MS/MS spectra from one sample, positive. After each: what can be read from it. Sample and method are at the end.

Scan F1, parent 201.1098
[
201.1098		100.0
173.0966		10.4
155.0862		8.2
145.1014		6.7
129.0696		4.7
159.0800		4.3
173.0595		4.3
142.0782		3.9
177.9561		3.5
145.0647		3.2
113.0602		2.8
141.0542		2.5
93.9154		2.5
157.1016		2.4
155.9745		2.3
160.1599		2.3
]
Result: Formula: undetermined. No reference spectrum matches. RT 133 s.

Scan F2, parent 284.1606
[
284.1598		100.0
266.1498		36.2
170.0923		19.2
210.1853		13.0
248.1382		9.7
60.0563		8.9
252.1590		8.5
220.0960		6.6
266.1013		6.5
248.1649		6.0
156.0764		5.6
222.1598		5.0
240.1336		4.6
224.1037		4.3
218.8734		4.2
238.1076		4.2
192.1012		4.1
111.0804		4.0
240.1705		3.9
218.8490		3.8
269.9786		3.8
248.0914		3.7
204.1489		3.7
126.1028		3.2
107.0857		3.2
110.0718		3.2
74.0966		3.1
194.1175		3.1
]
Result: Losses from the precursor: H2O to 266.1498, CO2 to 240.1705. Low-mass fragments fit 126.1028 C6H12N3+, 111.0804 C7H11O+, 110.0718 C5H8N3+, 107.0857 C8H11+, 74.0966 C4H12N+. Formula: undetermined. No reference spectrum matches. RT 135 s.

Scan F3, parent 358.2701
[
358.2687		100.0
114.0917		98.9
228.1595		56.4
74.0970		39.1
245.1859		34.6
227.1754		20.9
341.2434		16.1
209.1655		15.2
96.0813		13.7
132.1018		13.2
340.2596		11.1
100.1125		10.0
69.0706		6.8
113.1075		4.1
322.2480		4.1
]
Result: Losses from the precursor: NH3 to 341.2434, H2O to 340.2596. Ranked ion formulas (unconfirmed): C18H36N3O4+ 0.95. If right, neutral C18H35N3O4, [M+H]+. If C18H36N3O4+: main product ions: 245.1859 C12H25N2O3+, 228.1595 C12H22NO3+, 227.1754 C12H23N2O2+, 209.1655 C12H21N2O+, 132.1018 C6H14NO2+, 114.0917 C6H12NO+, 113.1075 C6H13N2+, 100.1125 C6H14N+, 96.0813 C6H10N+, 74.0970 C4H12N+, 69.0706 C5H9+. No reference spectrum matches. RT 135 s.

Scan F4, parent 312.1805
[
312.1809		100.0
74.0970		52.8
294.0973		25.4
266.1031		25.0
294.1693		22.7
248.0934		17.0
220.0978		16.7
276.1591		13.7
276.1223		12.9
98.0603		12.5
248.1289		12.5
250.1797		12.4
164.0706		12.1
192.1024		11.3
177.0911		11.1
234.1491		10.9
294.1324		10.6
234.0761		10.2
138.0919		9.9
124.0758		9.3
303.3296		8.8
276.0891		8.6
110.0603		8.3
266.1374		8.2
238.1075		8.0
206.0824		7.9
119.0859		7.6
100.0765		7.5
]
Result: Likely formula C16H25NO5 ([M+H]+, ion C16H26NO5+). Confidence 0.73. RT 135 s.
Assigned peaks: 74.0970 = C4H12N+; 98.0603 = C5H8NO+; 100.0765 = C5H10NO+; 110.0603 = C6H8NO+; 119.0859 = C9H11+ loss of C7H15NO5; 124.0758 = C7H10NO+ loss of C9H16O4; 138.0919 = C8H12NO+ loss of C8H14O4; 164.0706 = C9H10NO2+ loss of C7H16O3; 177.0911 = C11H13O2+ loss of C5H13NO3; 192.1024 = C11H14NO2+ loss of C5H12O3; 234.1491 = C14H20NO2+ loss of C2H6O3; 238.1075 = C12H16NO4+ loss of C4H10O; 248.1289 = C14H18NO3+ loss of C2H8O2; 312.1809 = C16H26NO5+ precursor

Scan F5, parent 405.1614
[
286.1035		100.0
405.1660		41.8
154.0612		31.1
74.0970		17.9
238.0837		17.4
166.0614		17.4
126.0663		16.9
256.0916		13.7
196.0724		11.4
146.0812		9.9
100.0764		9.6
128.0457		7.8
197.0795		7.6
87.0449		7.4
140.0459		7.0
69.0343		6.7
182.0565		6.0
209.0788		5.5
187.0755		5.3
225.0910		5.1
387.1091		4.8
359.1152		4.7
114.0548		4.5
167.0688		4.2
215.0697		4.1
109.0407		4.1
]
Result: Low-mass fragments fit 166.0614 C7H8N3O2+, 154.0612 C6H8N3O2+, 140.0459 C5H6N3O2+, 126.0663 C5H8N3O+, 100.0764 C5H10NO+, 74.0970 C4H12N+. Formula: undetermined. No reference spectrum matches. RT 135 s.

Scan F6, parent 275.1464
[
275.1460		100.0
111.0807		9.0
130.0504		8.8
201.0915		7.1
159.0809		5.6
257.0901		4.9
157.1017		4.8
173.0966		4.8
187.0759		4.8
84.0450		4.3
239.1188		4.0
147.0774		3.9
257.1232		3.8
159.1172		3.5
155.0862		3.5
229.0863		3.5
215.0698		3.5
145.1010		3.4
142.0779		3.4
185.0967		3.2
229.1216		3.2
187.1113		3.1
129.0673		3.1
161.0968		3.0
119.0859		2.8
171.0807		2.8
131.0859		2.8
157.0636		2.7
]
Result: Likely calcium adduct ion: CaC11H27N2OS+. Confidence 0.51. RT 137 s.

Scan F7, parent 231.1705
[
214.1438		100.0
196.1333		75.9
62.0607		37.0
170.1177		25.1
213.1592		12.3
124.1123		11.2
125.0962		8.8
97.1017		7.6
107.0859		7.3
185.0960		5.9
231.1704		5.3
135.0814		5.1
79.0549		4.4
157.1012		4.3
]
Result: [M+H]+ of C11H22N2O3; best candidate, uncertain: N'-(2-hydroxyethyl)nonanediamide, NC(=O)CCCCCCCC(=O)NCCO. Confidence 0.52. RT 138 s.
Structure candidates for C11H22N2O3 [M+H]+, most likely first: N'-(2-hydroxyethyl)nonanediamide, NC(=O)CCCCCCCC(=O)NCCO, p=0.52; something else, p=0.48
Assigned peaks: 62.0607 = C2H8NO+ loss of C9H15NO2; 79.0549 = C6H7+ loss of C5H16N2O3; 97.1017 = C7H13+ loss of C4H10N2O3; 107.0859 = C8H11+ loss of C3H12N2O3; 124.1123 = C8H14N+ loss of C3H9NO3; 125.0962 = C8H13O+ loss of C3H10N2O2; 135.0814 = C9H11O+ loss of C2H12N2O2; 170.1177 = C9H16NO2+ loss of C2H7NO; 196.1333 = C11H18NO2+ loss of H2O + NH3; 214.1438 = C11H20NO3+ loss of NH3; 231.1704 = C11H23N2O3+ precursor

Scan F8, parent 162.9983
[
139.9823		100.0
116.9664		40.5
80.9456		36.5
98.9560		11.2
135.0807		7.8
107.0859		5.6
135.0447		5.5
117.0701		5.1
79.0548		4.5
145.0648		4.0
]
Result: Likely inorganic or metal-containing ion. A better scan would help confirm this. Confidence 0.78. RT 139 s.

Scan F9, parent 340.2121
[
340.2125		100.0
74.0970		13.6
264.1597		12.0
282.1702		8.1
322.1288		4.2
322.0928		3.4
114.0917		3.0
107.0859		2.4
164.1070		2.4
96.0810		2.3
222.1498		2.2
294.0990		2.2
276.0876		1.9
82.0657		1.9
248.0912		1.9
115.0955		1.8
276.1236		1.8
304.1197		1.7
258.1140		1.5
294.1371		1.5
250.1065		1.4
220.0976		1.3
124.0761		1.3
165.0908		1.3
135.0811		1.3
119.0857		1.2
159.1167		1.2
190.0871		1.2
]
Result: Ion formula probably C18H30NO5+. Confidence 0.76. RT 140 s.
Assigned peaks: 74.0970 = C4H12N+; 82.0657 = C5H8N+; 96.0810 = C6H10N+; 107.0859 = C8H11+; 114.0917 = C6H12NO+; 119.0857 = C9H11+; 124.0761 = C7H10NO+; 135.0811 = C9H11O+; 159.1167 = C12H15+ loss of C6H15NO5; 164.1070 = C10H14NO+ loss of C8H16O4; 165.0908 = C10H13O2+ loss of C8H17NO3; 222.1498 = C13H20NO2+ loss of C5H10O3; 264.1597 = C15H22NO3+ loss of C3H8O2; 282.1702 = C15H24NO4+ loss of C3H6O; 340.2125 = C18H30NO5+ precursor

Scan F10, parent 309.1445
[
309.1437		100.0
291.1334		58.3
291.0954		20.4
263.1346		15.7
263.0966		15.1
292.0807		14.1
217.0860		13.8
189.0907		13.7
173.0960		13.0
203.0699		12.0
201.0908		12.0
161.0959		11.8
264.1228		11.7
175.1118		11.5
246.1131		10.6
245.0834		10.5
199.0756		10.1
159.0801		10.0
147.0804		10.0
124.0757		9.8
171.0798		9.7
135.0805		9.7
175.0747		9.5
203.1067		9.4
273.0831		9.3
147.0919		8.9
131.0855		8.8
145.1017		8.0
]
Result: Losses from the precursor: CH3NO to 264.1228, C6H10O5 to 147.0919. Low-mass fragments fit 147.0919 C9H11N2+, 145.1017 C11H13+, 135.0805 C9H11O+, 124.0757 C7H10NO+. Formula: undetermined. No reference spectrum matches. RT 141 s.

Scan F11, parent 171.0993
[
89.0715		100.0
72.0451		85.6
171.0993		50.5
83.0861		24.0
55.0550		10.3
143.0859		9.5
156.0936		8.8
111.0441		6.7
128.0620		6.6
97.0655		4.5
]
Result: Low-mass fragments fit 111.0441 C6H7O2+. Formula: undetermined. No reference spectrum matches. RT 142 s.

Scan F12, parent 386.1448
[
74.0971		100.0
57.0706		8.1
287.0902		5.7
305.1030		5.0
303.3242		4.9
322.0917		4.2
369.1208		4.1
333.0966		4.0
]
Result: Ion formula probably C17H24NO9+. Another ion of the same compound would help confirm this. Confidence 0.82. RT 142 s.
Assigned peaks: 57.0706 = C4H9+; 74.0971 = C4H12N+; 305.1030 = C16H17O6+ loss of CH7NO3

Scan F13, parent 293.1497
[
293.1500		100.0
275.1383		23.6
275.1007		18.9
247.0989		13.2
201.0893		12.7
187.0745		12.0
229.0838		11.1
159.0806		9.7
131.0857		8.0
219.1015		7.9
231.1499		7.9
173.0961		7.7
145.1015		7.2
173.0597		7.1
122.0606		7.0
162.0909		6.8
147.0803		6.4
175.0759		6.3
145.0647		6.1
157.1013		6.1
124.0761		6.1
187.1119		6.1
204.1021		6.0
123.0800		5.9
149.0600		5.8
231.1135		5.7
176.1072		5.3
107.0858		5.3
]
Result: Ion formula C15H21N2O4+; adduct and structure open. A better scan would help confirm this. Confidence 0.91. RT 143 s.
Structure candidates for C15H20N2O4 [M+H]+, most likely first: Epiderstatin, CC1CC(C)C(O)=NC1=CC(=O)CC1CC(=O)N=C(O)C1, p=0.16; Bripiodionen, CC(C)C1OC(=C2C(=O)C(CC(N)=O)N=C2O)C=CC1C, p=0.06; something else, p=0.78
Assigned peaks: 107.0858 = C8H11+ loss of C7H10N2O4; 122.0606 = C7H8NO+ loss of C8H13NO3; 123.0800 = C8H11O+ loss of C7H10N2O3; 124.0761 = C7H10NO+ loss of C8H11NO3; 131.0857 = C10H11+ loss of C5H10N2O4; 145.0647 = C10H9O+ loss of C5H12N2O3; 145.1015 = C11H13+ loss of C4H8N2O4; 147.0803 = C10H11O+ loss of C5H10N2O3; 149.0600 = C9H9O2+ loss of C6H12N2O2; 157.1013 = C12H13+ loss of C3H8N2O4; 159.0806 = C11H11O+ loss of C4H10N2O3; 173.0597 = C11H9O2+ loss of C4H12N2O2; 173.0961 = C12H13O+ loss of C3H8N2O3; 175.0759 = C11H11O2+ loss of C4H10N2O2; 176.1072 = C11H14NO+ loss of C4H7NO3; 187.1119 = C13H15O+ loss of C2H6N2O3; 204.1021 = C12H14NO2+ loss of C3H7NO2; 219.1015 = C13H15O3+ loss of C2H6N2O; 231.1135 = C13H15N2O2+ loss of C2H6O2; 231.1499 = C14H19N2O+ loss of CH2O3; 293.1500 = C15H21N2O4+ precursor

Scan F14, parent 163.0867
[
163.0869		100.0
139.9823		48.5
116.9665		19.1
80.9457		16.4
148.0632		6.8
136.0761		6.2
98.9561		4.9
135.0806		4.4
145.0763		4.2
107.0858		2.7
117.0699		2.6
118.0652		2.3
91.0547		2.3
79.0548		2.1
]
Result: Ion formula probably C9H11N2O+. RT 143 s.

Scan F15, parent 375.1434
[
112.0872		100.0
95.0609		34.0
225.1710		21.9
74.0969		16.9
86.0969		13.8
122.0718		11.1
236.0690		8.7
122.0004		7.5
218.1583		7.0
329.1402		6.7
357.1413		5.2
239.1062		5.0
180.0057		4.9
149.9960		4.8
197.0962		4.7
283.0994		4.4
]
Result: Low-mass fragments fit 122.0718 C6H8N3+, 112.0872 C5H10N3+, 95.0609 C5H7N2+, 86.0969 C5H12N+, 74.0969 C4H12N+. Formula: undetermined. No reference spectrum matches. RT 144 s.

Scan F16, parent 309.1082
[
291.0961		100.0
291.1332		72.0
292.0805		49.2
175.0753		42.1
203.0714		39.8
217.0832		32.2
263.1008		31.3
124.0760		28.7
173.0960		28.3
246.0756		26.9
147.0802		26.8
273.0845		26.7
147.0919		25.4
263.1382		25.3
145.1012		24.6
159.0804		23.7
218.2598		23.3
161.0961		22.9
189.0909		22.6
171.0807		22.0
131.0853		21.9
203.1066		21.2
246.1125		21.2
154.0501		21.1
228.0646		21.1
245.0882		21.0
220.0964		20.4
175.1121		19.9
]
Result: Likely formula C14H16N2O6 ([M+H]+, ion C14H17N2O6+). A better scan would help confirm this. Confidence 0.72. RT 145 s.
Assigned peaks: 124.0760 = C7H10NO+ loss of C7H7NO5; 131.0853 = C10H11+ loss of C4H6N2O6; 145.1012 = C11H13+ loss of C3H4N2O6; 147.0802 = C10H11O+ loss of C4H6N2O5; 147.0919 = C9H11N2+ loss of C5H6O6; 154.0501 = C7H8NO3+ loss of C7H9NO3; 159.0804 = C11H11O+ loss of C3H6N2O5; 161.0961 = C11H13O+ loss of C3H4N2O5; 171.0807 = C12H11O+ loss of C2H6N2O5; 173.0960 = C12H13O+ loss of C2H4N2O5; 175.0753 = C11H11O2+ loss of C3H6N2O4; 175.1121 = C12H15O+ loss of C2H2N2O5; 189.0909 = C12H13O2+ loss of C2H4N2O4; 203.0714 = C12H11O3+ loss of C2H6N2O3; 203.1066 = C13H15O2+ loss of CH2N2O4; 217.0832 = C8H13N2O5+ loss of C6H4O; 228.0646 = C10H12O6+•

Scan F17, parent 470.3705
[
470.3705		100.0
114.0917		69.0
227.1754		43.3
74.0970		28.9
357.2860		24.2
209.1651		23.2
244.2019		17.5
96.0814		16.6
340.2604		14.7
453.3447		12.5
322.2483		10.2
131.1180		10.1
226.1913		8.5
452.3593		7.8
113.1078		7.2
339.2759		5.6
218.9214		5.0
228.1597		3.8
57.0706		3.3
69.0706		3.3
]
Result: Ion formula probably C24H48N5O4+. Confidence 0.84. RT 146 s.
Assigned peaks: 57.0706 = C4H9+; 69.0706 = C5H9+; 74.0970 = C4H12N+; 96.0814 = C6H10N+; 113.1078 = C6H13N2+; 114.0917 = C6H12NO+; 131.1180 = C6H15N2O+; 209.1651 = C12H21N2O+; 226.1913 = C12H24N3O+; 227.1754 = C12H23N2O2+; 228.1597 = C12H22NO3+; 244.2019 = C12H26N3O2+; 339.2759 = C18H35N4O2+ loss of C6H13NO2; 340.2604 = C18H34N3O3+ loss of C6H14N2O; 453.3447 = C24H45N4O4+ loss of NH3; 470.3705 = C24H48N5O4+ precursor

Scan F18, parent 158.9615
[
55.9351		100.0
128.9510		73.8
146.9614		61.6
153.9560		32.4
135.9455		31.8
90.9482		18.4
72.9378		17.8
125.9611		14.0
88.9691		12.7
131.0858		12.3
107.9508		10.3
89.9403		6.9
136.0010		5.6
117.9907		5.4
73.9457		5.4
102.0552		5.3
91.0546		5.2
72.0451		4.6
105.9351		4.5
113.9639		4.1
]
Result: Likely inorganic or metal-containing ion. Confidence 0.80. RT 147 s.

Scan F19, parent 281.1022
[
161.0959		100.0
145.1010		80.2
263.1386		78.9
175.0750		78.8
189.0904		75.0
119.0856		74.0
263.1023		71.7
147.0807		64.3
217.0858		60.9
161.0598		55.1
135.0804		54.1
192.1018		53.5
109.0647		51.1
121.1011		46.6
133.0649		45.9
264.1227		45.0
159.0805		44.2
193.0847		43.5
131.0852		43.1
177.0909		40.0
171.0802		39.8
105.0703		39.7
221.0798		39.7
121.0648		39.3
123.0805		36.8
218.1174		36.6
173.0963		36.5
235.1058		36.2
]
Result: Likely formula C14H16O6 ([M+H]+, ion C14H17O6+). Confidence 0.84. RT 147 s.
Structure candidates for C14H16O6 [M+H]+, most likely first: CC12COC(=O)C1(O)C1CC3(CC(=O)O1)C2=CCC3O, p=0.12; CC12OC3(C)C4C(=O)OC1C1(C)OC4(C)C3C(=O)OC21, p=0.05; CC12OC3(C)C4OC(=O)C1C1(C)OC4(C)C3C(=O)OC21, p=0.05; something else, p=0.78
Assigned peaks: 105.0703 = C8H9+ loss of C6H8O6; 109.0647 = C7H9O+ loss of C7H8O5; 119.0856 = C9H11+ loss of C5H6O6; 121.0648 = C8H9O+ loss of C6H8O5; 121.1011 = C9H13+ loss of C5H4O6; 123.0805 = C8H11O+ loss of C6H6O5; 131.0852 = C10H11+ loss of C4H6O6; 133.0649 = C9H9O+ loss of C5H8O5; 135.0804 = C9H11O+ loss of C5H6O5; 145.1010 = C11H13+ loss of C3H4O6; 147.0807 = C10H11O+ loss of C4H6O5; 159.0805 = C11H11O+ loss of C3H6O5; 161.0598 = C10H9O2+ loss of C4H8O4; 161.0959 = C11H13O+ loss of C3H4O5; 171.0802 = C12H11O+ loss of C2H6O5; 173.0963 = C12H13O+ loss of C2H4O5; 175.0750 = C11H11O2+ loss of C3H6O4; 177.0909 = C11H13O2+ loss of C3H4O4; 217.0858 = C13H13O3+ loss of CH2O2 + H2O

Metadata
Source given for the study: environmental samples
MS platform: Q Exactive HF
Preparation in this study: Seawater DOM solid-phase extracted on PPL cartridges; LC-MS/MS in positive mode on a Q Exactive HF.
Extract: PPL solid-phase extraction
Material: seawater dissolved organic matter
Setting: incubation experiment E1
Method: LC-MS/MS positive mode, Q Exactive HF
Title: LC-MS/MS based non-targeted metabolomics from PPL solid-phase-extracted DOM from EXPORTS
Keywords: DOM, LC-MS/MS
